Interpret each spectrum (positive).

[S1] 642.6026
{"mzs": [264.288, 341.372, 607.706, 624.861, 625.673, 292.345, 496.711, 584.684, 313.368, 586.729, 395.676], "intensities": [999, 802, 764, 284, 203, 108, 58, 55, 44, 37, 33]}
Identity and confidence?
Ion formula probably C39H80NO5+. Some main peaks are unassigned, so the spectrum may be mixed. Observed at 3935 s.

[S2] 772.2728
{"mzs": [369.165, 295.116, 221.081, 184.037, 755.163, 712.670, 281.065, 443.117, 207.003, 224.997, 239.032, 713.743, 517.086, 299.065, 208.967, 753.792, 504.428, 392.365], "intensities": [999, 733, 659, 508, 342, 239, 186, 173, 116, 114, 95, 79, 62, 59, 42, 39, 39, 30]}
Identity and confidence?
Likely siloxane background ion. A better scan would help confirm this. (p = 0.93). Observed at 3935 s.

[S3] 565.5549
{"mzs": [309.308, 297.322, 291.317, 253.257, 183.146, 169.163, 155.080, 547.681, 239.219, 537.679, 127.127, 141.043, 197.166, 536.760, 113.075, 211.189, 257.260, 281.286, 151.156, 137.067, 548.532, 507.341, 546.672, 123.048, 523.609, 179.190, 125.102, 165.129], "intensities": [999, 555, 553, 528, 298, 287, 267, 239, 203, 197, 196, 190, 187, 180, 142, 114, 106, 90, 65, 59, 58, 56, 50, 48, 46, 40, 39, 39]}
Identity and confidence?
Ion formula probably C37H73O3+. Another ion of the same compound would help confirm this. Some main peaks are unassigned, so the spectrum may be mixed. Observed at 3939 s.

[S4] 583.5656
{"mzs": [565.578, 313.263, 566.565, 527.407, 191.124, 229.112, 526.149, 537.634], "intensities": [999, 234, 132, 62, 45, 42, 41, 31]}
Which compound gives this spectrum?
Ion formula probably C37H75O4+. A better scan would help confirm this. Some main peaks are unassigned, so the spectrum may be mixed. Observed at 3941 s.

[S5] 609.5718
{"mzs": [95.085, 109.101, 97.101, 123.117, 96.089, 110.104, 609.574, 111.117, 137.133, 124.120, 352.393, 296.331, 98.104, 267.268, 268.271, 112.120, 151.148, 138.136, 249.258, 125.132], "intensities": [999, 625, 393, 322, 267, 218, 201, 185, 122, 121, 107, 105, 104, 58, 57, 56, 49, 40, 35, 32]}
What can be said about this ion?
Ion formula probably C39H75O4+. What was isolated is the M+2 isotope of that ion. (p = 0.50). Observed at 3942 s.

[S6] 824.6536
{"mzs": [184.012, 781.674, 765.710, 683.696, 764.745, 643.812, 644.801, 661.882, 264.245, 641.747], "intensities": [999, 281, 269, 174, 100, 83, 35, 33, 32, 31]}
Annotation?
Ion formula probably C48H91NO7P+. (p = 0.52). Observed at 3948 s.
Peaks: 683.696 = C47H89NO+•

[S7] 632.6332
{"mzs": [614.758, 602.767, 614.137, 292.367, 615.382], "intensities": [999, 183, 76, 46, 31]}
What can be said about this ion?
Likely inorganic or metal-containing ion. (p = 0.65). Observed at 3950 s.

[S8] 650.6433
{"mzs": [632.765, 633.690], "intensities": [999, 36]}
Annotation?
The ion is C42H84NO3+. A better scan would help confirm this. Some main peaks are unassigned, so the spectrum may be mixed. Observed at 3951 s.

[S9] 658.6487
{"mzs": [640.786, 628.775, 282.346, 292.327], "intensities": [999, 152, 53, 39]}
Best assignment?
The ion is C44H84NO2+. A better scan would help confirm this. Some main peaks are unassigned, so the spectrum may be mixed. Observed at 3954 s.

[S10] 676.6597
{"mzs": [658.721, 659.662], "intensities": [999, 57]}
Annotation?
The ion is C44H86NO3+. A better scan would help confirm this. Some main peaks are unassigned, so the spectrum may be mixed. Observed at 3956 s.

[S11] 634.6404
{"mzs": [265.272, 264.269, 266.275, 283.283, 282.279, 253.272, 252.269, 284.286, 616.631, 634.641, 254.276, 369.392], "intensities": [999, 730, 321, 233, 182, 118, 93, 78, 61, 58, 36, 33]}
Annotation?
Ion formula probably C42H82NO2+. What was isolated is the M+2 isotope of that ion. Observed at 3959 s.

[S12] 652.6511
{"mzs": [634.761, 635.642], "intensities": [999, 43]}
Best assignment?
Likely inorganic or metal-containing ion. (p = 0.65). Observed at 3961 s.

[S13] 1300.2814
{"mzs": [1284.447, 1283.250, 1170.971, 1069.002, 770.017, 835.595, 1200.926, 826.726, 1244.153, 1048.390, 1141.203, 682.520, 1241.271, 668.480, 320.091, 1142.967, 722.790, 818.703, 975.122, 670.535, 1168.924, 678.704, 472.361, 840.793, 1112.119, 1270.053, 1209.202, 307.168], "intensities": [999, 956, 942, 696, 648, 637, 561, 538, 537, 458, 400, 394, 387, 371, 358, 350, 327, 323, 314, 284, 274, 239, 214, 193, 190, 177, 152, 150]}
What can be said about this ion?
Ion formula probably C84H167N2O6+. Another ion of the same compound would help confirm this. Some main peaks are unassigned, so the spectrum may be mixed. Observed at 3964 s.

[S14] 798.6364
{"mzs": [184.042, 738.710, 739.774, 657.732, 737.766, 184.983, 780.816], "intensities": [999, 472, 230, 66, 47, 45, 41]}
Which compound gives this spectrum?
Ion formula probably C46H89NO7P+. Observed at 3974 s.

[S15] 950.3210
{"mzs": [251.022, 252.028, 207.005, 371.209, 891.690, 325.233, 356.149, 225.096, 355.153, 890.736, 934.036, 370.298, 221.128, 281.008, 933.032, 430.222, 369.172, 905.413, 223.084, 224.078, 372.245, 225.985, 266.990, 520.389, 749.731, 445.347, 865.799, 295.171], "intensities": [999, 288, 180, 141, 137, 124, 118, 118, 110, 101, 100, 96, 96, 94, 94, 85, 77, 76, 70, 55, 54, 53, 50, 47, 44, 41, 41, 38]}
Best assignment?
Likely siloxane background ion. A better scan would help confirm this. (p = 0.93). Observed at 3995 s.

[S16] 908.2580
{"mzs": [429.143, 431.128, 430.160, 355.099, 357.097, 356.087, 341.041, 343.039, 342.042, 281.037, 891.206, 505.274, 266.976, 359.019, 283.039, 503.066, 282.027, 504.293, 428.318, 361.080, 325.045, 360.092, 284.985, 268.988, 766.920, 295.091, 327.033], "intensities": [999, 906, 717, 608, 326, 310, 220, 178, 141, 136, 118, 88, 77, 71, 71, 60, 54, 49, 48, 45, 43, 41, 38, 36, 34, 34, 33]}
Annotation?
Likely siloxane background ion. A better scan would help confirm this. (p = 0.93). Observed at 4000 s.

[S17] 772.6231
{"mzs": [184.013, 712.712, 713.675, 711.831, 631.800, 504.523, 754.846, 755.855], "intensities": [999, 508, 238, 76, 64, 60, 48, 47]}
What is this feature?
Ion formula probably C44H87NO7P+. A better scan would help confirm this. (p = 0.67). Observed at 4002 s.

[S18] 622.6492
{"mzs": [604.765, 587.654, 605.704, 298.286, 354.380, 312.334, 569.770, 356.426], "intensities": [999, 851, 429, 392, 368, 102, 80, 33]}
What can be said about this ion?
The ion is C41H84NO2+. A better scan would help confirm this. Some main peaks are unassigned, so the spectrum may be mixed. Observed at 4011 s.

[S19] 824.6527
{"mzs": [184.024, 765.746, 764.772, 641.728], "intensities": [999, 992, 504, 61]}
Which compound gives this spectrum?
Ion formula probably C48H91NO7P+. Some main peaks are unassigned, so the spectrum may be mixed. Observed at 4014 s.

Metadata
Source: Homo sapiens
MS platform: LTQ Orbitrap Velos
Study design: Primary human lung fibroblasts were infected with recombinant MERS coronavirus (icMERS-CoV) or mock-infected, and cells were collected over a 0 to 48 h time course for lipidomics. The design compares infected with time-matched mock cells, with five replicates per condition.
Treatment: mock infection (no virus)
Time: 48 h
Method: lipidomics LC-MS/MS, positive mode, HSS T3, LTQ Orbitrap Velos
Material: primary lung fibroblasts
Project: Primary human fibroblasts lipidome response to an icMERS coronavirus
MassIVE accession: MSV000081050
